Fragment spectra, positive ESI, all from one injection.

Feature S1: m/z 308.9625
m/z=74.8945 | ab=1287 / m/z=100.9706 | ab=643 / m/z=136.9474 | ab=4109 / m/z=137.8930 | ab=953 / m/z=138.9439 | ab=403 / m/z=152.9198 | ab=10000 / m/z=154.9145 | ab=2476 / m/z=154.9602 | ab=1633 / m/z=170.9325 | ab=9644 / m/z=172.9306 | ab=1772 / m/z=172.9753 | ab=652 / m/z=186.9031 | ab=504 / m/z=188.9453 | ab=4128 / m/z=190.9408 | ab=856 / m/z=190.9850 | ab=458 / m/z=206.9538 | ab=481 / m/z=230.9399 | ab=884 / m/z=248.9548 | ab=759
Reads as inorganic or metal-containing ion. (p = 0.80). Elutes at 102 s.

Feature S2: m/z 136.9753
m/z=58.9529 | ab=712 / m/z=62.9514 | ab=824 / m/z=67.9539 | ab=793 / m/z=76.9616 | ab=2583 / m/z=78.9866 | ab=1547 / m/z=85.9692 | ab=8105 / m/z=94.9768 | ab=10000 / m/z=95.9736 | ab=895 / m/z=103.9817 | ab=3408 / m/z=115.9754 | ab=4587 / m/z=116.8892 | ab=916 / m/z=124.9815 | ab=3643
Reads as inorganic or metal-containing ion. (p = 0.80). Elutes at 63 s.

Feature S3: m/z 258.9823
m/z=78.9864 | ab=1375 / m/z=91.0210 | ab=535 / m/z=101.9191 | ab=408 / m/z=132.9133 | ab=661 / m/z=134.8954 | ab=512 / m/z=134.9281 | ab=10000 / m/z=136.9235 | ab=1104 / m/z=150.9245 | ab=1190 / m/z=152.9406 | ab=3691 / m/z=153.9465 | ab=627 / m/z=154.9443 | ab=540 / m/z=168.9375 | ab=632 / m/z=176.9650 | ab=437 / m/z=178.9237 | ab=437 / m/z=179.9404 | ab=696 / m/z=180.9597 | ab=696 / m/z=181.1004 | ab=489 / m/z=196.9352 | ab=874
Reads as inorganic or metal-containing ion. (p = 0.80). Elutes at 148 s.

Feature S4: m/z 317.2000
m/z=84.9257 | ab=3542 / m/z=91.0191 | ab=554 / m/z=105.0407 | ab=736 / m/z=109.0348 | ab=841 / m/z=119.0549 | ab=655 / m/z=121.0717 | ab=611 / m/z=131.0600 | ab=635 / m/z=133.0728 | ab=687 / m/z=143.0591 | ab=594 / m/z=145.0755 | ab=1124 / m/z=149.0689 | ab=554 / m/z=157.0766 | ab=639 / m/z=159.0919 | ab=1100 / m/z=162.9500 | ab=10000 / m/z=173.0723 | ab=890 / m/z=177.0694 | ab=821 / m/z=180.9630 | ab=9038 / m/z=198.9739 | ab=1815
Unknown. Elutes at 211 s.

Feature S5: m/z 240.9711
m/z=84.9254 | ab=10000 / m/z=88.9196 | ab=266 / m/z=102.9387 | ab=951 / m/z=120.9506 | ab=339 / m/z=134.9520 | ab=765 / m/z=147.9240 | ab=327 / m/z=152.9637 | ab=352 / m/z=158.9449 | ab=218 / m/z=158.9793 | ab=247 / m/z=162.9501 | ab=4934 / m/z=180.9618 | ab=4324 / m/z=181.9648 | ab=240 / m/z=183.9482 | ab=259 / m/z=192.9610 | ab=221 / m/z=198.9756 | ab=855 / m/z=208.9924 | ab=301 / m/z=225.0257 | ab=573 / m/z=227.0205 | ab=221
Reads as inorganic or metal-containing ion. (p = 0.80). Elutes at 230 s.

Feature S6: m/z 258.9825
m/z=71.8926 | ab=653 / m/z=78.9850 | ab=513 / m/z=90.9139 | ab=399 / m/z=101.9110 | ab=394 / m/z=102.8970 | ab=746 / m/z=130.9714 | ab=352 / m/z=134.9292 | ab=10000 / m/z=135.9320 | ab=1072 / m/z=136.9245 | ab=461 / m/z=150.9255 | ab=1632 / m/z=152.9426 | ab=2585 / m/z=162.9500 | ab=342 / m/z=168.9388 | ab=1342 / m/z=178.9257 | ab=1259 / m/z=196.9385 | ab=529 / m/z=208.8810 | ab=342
Reads as inorganic or metal-containing ion. (p = 0.80). Elutes at 100 s.

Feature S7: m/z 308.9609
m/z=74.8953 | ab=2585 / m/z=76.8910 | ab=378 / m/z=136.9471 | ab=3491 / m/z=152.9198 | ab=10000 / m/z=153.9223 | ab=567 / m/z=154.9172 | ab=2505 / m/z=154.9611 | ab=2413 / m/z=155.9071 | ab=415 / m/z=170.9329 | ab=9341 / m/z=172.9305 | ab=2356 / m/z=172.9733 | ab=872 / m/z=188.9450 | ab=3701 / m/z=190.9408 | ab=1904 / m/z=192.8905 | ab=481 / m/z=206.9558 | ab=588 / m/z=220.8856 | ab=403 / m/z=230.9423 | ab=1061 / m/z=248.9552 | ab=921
Reads as inorganic or metal-containing ion. (p = 0.80). Elutes at 150 s.

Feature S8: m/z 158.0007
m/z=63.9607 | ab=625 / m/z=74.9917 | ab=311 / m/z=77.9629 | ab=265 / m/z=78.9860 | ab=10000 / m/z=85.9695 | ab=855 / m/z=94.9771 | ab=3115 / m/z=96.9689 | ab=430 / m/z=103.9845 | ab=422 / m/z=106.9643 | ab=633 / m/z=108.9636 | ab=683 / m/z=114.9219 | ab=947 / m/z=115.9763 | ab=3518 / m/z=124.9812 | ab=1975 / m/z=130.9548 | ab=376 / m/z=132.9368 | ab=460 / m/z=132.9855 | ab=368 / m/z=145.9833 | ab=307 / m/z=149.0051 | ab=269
Reads as inorganic or metal-containing ion. (p = 0.80). Elutes at 183 s.

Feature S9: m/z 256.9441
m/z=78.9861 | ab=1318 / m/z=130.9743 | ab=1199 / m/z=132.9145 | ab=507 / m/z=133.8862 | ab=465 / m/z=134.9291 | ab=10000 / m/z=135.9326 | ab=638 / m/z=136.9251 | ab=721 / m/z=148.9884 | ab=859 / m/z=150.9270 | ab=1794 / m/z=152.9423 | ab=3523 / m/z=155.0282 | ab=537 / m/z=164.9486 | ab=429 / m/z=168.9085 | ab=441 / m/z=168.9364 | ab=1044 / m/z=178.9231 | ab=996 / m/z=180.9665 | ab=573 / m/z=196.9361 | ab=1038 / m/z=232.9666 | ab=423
Reads as inorganic or metal-containing ion. (p = 0.80). Elutes at 67 s.

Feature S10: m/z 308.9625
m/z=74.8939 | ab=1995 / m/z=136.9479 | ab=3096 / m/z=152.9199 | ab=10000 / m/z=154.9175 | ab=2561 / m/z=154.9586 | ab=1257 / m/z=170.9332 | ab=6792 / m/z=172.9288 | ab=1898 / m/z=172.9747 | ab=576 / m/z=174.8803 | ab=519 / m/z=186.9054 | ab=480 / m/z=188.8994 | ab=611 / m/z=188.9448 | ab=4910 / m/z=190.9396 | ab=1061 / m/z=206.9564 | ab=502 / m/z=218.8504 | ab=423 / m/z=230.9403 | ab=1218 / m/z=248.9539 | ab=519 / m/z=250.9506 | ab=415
Reads as inorganic or metal-containing ion. (p = 0.80). Elutes at 77 s.

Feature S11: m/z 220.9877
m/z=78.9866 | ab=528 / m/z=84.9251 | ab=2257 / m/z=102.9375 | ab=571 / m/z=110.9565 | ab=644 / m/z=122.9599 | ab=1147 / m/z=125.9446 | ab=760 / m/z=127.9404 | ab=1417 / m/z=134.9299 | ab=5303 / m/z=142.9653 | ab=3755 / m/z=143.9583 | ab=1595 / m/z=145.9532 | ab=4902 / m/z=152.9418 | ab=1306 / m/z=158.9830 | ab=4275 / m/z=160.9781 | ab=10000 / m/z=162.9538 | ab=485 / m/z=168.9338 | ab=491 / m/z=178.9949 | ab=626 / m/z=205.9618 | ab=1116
Reads as inorganic or metal-containing ion. (p = 0.80). Elutes at 56 s.

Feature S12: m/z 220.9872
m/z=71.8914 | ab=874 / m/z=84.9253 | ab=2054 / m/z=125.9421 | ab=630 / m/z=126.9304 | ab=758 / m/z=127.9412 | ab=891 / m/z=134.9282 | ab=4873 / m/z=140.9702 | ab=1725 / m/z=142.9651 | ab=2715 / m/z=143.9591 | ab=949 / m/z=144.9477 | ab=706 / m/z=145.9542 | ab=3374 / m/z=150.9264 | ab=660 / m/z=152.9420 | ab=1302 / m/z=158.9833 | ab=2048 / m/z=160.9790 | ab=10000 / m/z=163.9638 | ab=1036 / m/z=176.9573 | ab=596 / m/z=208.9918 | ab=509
Reads as inorganic or metal-containing ion. (p = 0.80). Elutes at 93 s.

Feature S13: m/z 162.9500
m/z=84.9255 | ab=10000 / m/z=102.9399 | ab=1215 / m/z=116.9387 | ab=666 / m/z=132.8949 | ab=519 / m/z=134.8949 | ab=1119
Reads as inorganic or metal-containing ion. (p = 0.80). Elutes at 89 s.

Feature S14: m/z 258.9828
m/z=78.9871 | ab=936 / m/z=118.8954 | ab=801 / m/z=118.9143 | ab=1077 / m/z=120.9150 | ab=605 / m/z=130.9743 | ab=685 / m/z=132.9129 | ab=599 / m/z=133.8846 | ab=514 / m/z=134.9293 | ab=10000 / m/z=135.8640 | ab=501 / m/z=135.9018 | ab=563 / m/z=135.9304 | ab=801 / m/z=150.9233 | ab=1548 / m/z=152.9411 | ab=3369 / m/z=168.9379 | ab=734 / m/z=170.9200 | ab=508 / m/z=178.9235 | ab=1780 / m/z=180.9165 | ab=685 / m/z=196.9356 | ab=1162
Reads as inorganic or metal-containing ion. (p = 0.80). Elutes at 72 s.

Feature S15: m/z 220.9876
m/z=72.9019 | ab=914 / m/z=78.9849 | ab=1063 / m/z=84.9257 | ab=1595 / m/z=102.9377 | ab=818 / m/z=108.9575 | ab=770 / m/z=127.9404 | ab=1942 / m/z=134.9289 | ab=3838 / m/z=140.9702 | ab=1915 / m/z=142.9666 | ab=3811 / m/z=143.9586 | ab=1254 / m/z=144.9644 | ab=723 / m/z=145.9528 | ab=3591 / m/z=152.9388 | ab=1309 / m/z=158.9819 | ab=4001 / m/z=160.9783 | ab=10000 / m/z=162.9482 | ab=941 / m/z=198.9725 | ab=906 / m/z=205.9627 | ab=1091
Reads as inorganic or metal-containing ion. (p = 0.80). Elutes at 139 s.

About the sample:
Organism: Rivulariaceae (cyanobacteria)
Instrument: maXis
Method: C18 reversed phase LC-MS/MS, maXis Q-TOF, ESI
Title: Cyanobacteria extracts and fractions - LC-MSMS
